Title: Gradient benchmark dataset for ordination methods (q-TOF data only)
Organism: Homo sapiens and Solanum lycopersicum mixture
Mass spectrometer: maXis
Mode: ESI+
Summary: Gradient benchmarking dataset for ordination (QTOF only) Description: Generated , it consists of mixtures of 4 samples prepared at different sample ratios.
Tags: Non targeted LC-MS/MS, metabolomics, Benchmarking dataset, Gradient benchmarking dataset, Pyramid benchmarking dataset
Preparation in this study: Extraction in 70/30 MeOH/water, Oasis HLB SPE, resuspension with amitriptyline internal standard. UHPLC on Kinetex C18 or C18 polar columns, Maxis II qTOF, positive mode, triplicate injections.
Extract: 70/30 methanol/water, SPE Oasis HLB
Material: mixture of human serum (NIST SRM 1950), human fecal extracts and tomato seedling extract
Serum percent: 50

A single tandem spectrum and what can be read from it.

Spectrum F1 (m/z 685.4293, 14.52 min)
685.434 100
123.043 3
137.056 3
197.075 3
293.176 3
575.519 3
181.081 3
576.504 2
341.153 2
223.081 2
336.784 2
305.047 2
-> Tentative composition C42H63NaO4P+. This ion alone may not settle the call.
